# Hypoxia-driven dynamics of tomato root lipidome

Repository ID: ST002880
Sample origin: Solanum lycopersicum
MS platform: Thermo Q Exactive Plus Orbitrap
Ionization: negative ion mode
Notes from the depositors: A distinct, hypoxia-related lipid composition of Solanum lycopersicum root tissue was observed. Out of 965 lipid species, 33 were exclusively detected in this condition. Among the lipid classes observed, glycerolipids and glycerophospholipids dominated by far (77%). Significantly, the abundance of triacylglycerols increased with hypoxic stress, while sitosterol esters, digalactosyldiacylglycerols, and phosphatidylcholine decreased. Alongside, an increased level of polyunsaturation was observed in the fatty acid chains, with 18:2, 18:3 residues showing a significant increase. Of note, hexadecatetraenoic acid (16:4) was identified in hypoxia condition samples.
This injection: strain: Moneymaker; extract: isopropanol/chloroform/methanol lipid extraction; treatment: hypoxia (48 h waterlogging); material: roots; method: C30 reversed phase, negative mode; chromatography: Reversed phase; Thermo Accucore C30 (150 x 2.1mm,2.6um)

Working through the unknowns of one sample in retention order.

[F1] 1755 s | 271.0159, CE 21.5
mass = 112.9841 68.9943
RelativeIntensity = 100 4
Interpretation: Likely inorganic or metal-containing ion. (p = 0.80)

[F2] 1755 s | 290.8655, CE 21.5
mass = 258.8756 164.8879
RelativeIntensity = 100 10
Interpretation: Likely inorganic or metal-containing ion. This scan alone may not settle the call. (p = 0.78)

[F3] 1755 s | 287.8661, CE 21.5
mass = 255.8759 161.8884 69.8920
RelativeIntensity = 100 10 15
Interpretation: Likely inorganic or metal-containing ion. (p = 0.80)

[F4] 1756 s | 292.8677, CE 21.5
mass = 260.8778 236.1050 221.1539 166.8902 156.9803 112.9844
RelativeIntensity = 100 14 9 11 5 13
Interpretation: Likely inorganic or metal-containing ion. (p = 0.80)

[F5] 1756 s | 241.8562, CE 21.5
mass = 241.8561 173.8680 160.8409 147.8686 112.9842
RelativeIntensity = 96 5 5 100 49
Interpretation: Likely inorganic or metal-containing ion. This scan alone may not settle the call. (p = 0.78)

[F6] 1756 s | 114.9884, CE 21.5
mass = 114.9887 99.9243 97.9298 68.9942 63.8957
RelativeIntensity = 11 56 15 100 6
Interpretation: Likely inorganic or metal-containing ion. This scan alone may not settle the call. (p = 0.78) The spectrum may be mixed.

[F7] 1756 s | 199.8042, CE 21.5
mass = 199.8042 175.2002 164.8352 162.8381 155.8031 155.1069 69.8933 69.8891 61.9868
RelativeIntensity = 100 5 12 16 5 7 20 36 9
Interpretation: Likely inorganic or metal-containing ion. (p = 0.80)

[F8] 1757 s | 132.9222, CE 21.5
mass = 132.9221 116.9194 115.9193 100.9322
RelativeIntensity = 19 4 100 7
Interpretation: Likely inorganic or metal-containing ion. This scan alone may not settle the call. (p = 0.78)

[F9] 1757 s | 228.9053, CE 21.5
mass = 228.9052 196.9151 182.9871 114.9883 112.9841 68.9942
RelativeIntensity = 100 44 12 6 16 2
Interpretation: Likely inorganic or metal-containing ion. (p = 0.80)

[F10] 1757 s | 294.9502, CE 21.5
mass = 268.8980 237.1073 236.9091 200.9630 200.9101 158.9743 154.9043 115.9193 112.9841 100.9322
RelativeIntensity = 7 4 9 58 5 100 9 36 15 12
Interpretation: Likely inorganic or metal-containing ion. (p = 0.80)

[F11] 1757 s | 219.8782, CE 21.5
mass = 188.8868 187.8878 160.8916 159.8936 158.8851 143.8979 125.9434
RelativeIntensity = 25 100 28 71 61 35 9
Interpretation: Likely inorganic or metal-containing ion. (p = 0.80)

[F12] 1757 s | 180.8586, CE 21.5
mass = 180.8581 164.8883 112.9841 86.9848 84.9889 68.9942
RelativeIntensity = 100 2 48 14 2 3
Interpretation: Likely inorganic or metal-containing ion. (p = 0.80) The spectrum may be mixed.

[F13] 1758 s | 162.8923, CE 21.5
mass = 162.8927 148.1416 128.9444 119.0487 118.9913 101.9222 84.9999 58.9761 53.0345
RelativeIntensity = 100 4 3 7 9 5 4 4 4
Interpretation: Likely inorganic or metal-containing ion. This scan alone may not settle the call. (p = 0.78)

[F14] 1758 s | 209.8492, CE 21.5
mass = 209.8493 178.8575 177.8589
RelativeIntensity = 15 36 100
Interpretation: Likely inorganic or metal-containing ion. (p = 0.80)

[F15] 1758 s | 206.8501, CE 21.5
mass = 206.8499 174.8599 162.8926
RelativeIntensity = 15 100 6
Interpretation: Likely inorganic or metal-containing ion. (p = 0.80)

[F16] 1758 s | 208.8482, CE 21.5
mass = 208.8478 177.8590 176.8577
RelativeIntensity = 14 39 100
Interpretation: Likely inorganic or metal-containing ion. (p = 0.80)

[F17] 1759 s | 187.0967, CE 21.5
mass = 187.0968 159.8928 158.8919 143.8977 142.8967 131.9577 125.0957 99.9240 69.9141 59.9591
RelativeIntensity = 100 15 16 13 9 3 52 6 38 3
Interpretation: Likely inorganic or metal-containing ion. This scan alone may not settle the call. (p = 0.78)

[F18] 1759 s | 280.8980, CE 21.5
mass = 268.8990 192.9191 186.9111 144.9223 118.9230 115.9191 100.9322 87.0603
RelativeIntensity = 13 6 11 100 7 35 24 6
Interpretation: Likely inorganic or metal-containing ion. (p = 0.80)

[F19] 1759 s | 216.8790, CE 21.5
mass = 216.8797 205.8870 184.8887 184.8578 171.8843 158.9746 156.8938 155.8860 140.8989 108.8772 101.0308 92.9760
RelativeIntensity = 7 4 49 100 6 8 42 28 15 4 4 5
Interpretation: Likely inorganic or metal-containing ion. (p = 0.80) The spectrum may be mixed.
